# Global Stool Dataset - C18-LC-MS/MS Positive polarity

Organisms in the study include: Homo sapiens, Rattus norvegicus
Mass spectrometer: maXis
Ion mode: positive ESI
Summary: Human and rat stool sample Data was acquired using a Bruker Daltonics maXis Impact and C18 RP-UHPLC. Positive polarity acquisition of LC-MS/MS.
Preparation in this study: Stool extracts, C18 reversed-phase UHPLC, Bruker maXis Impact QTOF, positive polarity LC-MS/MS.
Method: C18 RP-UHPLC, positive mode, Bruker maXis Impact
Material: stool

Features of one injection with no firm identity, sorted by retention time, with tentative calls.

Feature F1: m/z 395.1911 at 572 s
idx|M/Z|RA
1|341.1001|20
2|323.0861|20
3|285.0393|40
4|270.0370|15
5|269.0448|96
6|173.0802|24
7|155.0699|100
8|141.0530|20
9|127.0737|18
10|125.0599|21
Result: Best ion formula, uncertain: C17H31O10+. Some main peaks are unassigned, so the spectrum may be mixed.

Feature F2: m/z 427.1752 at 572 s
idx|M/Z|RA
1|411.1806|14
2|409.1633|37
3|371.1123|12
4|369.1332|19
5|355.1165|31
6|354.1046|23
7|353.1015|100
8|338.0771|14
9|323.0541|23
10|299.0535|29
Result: Likely formula C24H26O7 ([M+H]+, ion C24H27O7+). Class: Benzopyrans. A better scan would help confirm this.
Possible structures for C24H26O7 [M+H]+ (probability): COc1c(O)cc2oc3cc(O)c(C=CC(C)(C)O)c(O)c3c(=O)c2c1CC=C(C)C 0.07 | C=CC(C)(C)c1c(OC)cc(O)c2c(=O)c3c(CC(O)C(=C)C)c(O)c(O)cc3oc12 0.03 | COc1c(O)cc2oc3cc4c(c(O)c3c(=O)c2c1CC=C(C)C)CC(O)C(C)(C)O4 0.03 | not listed 0.87
Peaks: 409.1633 C24H25O6+ (H2O lost) | 371.1123 C20H19O7+ (C4H8 lost) | 369.1332 C21H21O6+ (C3H6O lost) | 355.1165 C20H19O6+ (C4H8O lost) | 353.1015 C20H17O6+ (C4H10O lost) | 338.0771 C19H14O6+• | 299.0535 C16H11O6+

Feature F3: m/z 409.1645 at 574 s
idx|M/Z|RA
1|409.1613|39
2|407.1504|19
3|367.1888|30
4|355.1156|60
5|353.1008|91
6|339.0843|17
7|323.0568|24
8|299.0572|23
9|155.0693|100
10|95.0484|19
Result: Best ion formula, uncertain: C24H25O6+.

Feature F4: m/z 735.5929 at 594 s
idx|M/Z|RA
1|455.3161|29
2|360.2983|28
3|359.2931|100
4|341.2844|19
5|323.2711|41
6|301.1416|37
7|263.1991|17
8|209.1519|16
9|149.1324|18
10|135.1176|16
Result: [M+H]+ of C48H78O5; a weak lead is CC(CCC(=O)OC1CCC2(C)C(CCC3C2CCC2(C)C(C(C)CCC(=O)O)CCC32)C1)C1CCC2C3CCC4CC(O)CCC4(C)C3CCC12C or something close to it.
Possible structures for C48H78O5 [M+H]+ (probability): CC(CCC(=O)OC1CCC2(C)C(CCC3C2CCC2(C)C(C(C)CCC(=O)O)CCC32)C1)C1CCC2C3CCC4CC(O)CCC4(C)C3CCC12C 0.25 | CC(CCC(=O)OC(=O)CCC(C)C1CCC2C3CCC4CC(O)CCC4(C)C3CCC12C)C1CCC2C3CCC4CC(O)CCC4(C)C3CCC12C 0.04 | not listed 0.71
Peaks: 455.3161 C29H43O4+ | 359.2931 C24H39O2+ | 341.2844 C24H37O+ | 323.2711 C24H35+ | 301.1416 C18H21O4+ | 263.1991 C17H27O2+ | 209.1519 C13H21O2+ | 149.1324 C11H17+

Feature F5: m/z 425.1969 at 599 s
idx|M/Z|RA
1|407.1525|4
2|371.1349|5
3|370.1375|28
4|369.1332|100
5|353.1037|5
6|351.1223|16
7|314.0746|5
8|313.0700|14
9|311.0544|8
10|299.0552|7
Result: [M+H]+ of C25H28O6; a weak lead is beta-Mangostin, COc1cc2oc3cc(O)c(OC)c(CC=C(C)C)c3c(=O)c2c(O)c1CC=C(C)C or something close to it. Class: Benzopyrans.
Possible structures for C25H28O6 [M+H]+ (probability): beta-Mangostin, COc1cc2oc3cc(O)c(OC)c(CC=C(C)C)c3c(=O)c2c(O)c1CC=C(C)C 0.19 | Cowaxanthone B, COc1cc2oc3cc(O)c(CC=C(C)C)c(O)c3c(=O)c2c(CC=C(C)C)c1OC 0.05 | not listed 0.76
Peaks: 369.1332 C21H21O6+ (C4H8 lost) | 351.1223 C21H19O5+ (C4H10O lost) | 313.0700 C17H13O6+ | 311.0544 C17H11O6+ | 299.0552 C16H11O6+

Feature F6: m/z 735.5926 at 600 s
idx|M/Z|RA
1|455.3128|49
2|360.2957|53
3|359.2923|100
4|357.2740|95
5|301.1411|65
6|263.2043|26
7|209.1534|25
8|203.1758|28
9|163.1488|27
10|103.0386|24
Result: Best ion formula, uncertain: C48H79O5+. Some main peaks are unassigned, so the spectrum may be mixed.

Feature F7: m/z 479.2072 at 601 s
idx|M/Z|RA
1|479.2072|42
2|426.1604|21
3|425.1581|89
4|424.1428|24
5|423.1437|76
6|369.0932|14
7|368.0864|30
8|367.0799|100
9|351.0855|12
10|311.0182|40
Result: Best ion formula, uncertain: C28H31O7+.
Peaks: 479.2072 C28H31O7+ (precursor) | 425.1581 C24H25O7+ (C4H6 lost) | 423.1437 C24H23O7+ (C4H8 lost) | 369.0932 C20H17O7+ | 368.0864 C20H16O7+• | 367.0799 C20H15O7+ | 351.0855 C20H15O6+

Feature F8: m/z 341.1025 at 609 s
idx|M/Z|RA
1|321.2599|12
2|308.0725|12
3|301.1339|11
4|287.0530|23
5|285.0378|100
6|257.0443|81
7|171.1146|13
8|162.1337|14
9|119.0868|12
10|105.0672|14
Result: Best ion formula, uncertain: C19H17O6+.
Peaks: 287.0530 C15H11O6+ (C4H6 lost) | 285.0378 C15H9O6+ (C4H8 lost) | 257.0443 C14H9O5+ (C5H8O lost)

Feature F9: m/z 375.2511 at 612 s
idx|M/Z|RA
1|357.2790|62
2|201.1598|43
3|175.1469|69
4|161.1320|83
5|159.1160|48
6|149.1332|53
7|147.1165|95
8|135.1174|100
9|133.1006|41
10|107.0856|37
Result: Likely formula C21H36O4 ([M+Na]+, ion C21H36NaO4+). Another ion of the same compound would help confirm this.
Peaks: 175.1469 C13H19+ | 161.1320 C12H17+ | 159.1160 C12H15+ | 147.1165 C11H15+ | 133.1006 C10H13+ | 107.0856 C8H11+

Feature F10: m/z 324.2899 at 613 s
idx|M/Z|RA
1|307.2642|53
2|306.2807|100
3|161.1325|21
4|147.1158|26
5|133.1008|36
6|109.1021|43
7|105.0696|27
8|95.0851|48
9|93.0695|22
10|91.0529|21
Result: The ion is C20H38NO2+.

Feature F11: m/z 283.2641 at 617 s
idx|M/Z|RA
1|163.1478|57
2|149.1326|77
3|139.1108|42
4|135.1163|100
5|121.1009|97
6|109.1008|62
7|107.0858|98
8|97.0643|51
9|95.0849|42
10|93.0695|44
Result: Best ion formula, uncertain: C18H35O2+. Another ion of the same compound would help confirm this.
Peaks: 149.1326 C11H17+ | 139.1108 C9H15O+ | 135.1163 C10H15+ | 121.1009 C9H13+ | 109.1008 C8H13+ | 107.0858 C8H11+ | 97.0643 C6H9O+ | 95.0849 C7H11+ | 93.0695 C7H9+

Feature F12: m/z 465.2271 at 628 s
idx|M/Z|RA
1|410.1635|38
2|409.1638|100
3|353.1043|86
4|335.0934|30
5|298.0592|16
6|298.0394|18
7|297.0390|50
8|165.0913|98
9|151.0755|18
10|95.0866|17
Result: Best ion formula, uncertain: C28H33O6+.

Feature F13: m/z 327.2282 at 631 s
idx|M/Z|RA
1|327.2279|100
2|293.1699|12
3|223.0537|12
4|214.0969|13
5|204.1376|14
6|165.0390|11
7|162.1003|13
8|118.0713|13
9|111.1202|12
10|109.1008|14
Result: Best ion formula, uncertain: C20H32NaO2+. A better scan would help confirm this.

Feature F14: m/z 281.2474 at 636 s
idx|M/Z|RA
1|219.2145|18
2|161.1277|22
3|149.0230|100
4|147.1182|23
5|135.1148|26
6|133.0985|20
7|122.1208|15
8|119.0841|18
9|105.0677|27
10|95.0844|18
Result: Best ion formula, uncertain: C18H33O2+. Some main peaks are unassigned, so the spectrum may be mixed.

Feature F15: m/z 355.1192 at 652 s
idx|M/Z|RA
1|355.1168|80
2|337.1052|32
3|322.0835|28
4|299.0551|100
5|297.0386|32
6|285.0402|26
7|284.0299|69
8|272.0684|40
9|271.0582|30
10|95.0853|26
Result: Best ion formula, uncertain: C20H19O6+.
Peaks: 355.1168 C20H19O6+ (precursor) | 337.1052 C20H17O5+ (H2O lost) | 322.0835 C19H14O5+• | 299.0551 C16H11O6+ (C4H8 lost) | 297.0386 C16H9O6+ (C4H10 lost) | 284.0299 C15H8O6+• | 272.0684 C15H12O5+• | 271.0582 C15H11O5+ (C5H8O lost) | 95.0853 C7H11+

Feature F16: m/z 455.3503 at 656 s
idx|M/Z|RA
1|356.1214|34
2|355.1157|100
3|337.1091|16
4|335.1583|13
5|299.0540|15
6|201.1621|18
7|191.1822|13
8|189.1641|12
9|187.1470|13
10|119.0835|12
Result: The ion is C30H47O3+. Some main peaks are unassigned, so the spectrum may be mixed.

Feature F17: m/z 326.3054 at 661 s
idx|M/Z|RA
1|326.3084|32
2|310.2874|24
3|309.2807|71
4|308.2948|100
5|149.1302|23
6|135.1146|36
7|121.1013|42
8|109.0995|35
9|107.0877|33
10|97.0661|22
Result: The ion is C20H40NO2+.

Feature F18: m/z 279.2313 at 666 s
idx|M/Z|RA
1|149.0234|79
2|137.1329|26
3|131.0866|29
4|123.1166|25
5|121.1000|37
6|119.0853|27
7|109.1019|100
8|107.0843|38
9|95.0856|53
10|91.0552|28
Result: The ion is C18H31O2+. A better scan would help confirm this.

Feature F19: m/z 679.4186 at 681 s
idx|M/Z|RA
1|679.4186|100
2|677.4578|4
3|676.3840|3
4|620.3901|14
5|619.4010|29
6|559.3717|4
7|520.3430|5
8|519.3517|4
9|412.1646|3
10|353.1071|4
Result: Best ion formula, uncertain: C39H60NaO8+. A better scan would help confirm this.

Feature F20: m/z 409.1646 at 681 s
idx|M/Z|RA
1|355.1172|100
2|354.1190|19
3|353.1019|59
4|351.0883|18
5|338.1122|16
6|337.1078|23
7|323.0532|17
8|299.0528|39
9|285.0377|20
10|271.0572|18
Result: Best ion formula, uncertain: C24H25O6+. Class: Benzopyrans.
Possible structures for C24H26O7 [M+H-H2O]+ (probability): Mangostenol, C=C(C)C(O)Cc1c(O)cc2oc3cc(O)c(OC)c(CC=C(C)C)c3c(=O)c2c1O 0.22 | COc1c(O)cc2oc3cc(O)c(CC=C(C)CO)c(O)c3c(=O)c2c1CC=C(C)C 0.07 | not listed 0.71
Peaks: 355.1172 C20H19O6+ (C4H6 lost) | 353.1019 C20H17O6+ (C4H8 lost) | 338.1122 C20H18O5+• | 337.1078 C20H17O5+ (C4H8O lost) | 323.0532 C18H11O6+ (C6H14 lost) | 299.0528 C16H11O6+ | 285.0377 C15H9O6+ | 271.0572 C15H11O5+

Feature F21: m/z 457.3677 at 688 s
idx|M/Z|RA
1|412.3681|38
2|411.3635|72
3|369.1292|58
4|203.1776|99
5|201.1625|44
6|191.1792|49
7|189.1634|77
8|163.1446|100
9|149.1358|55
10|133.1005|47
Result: The ion is C30H49O3+. Some main peaks are unassigned, so the spectrum may be mixed.

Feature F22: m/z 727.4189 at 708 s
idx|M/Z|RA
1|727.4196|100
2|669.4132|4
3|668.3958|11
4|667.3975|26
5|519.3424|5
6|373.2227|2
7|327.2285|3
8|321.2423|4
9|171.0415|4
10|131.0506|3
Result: Best ion formula, uncertain: C43H60NaO8+.
Peaks: 727.4196 C43H60NaO8+ (precursor) | 373.2227 C19H33O7+ | 321.2423 C20H33O3+ | 171.0415 C9H8NaO2+

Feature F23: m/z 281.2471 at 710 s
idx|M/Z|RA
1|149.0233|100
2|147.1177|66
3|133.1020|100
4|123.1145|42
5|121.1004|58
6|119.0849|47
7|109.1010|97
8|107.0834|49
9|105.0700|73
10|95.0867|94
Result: The ion is C18H33O2+. A better scan would help confirm this.

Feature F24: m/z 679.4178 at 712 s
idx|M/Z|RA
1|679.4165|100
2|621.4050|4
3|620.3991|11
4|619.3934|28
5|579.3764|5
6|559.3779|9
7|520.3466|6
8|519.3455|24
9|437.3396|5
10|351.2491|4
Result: Best ion formula, uncertain: C39H60NaO8+.
Peaks: 679.4165 C39H60NaO8+ (precursor) | 619.3934 C37H56NaO6+ (C2H4O2 lost) | 559.3779 C37H51O4+

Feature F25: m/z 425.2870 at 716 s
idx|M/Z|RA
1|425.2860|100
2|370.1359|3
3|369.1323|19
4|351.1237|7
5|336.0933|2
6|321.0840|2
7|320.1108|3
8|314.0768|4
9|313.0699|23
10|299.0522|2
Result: Best ion formula, uncertain: C22H42NaO6+. Another ion of the same compound would help confirm this.

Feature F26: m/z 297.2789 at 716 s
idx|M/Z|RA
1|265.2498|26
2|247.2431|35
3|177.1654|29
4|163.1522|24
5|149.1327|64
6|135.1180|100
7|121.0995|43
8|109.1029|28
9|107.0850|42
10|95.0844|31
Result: The ion is C19H37O2+. A better scan would help confirm this.

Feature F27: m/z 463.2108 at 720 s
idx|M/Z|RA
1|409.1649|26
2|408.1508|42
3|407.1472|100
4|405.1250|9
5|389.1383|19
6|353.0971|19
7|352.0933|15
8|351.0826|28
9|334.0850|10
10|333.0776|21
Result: Precursor loses C4H8 to 407.1472. No confident formula. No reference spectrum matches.

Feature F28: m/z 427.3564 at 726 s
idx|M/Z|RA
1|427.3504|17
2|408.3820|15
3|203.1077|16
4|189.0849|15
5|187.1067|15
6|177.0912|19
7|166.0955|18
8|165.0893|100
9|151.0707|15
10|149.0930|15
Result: The ion is C29H47O2+.

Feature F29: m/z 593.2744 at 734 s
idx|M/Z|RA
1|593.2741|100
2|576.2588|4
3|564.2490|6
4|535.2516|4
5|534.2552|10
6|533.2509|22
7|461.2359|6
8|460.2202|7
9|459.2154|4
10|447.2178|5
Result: Precursor loses C2H4O2 to 533.2509, C6H10O4 to 447.2178. No confident formula. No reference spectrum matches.

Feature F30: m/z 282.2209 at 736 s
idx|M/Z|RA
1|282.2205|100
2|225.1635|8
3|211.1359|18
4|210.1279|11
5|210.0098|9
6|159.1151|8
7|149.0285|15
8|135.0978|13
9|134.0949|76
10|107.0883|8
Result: Likely formula C20H27N ([M+H]+, ion C20H28N+). Class: Benzene and substituted derivatives.
Peaks: 282.2205 C20H28N+ (precursor) | 225.1635 C17H21+ (C3H7N lost) | 211.1359 C15H17N+• | 210.1279 C15H16N+ (C5H12 lost) | 159.1151 C12H15+ | 134.0949 C9H12N+
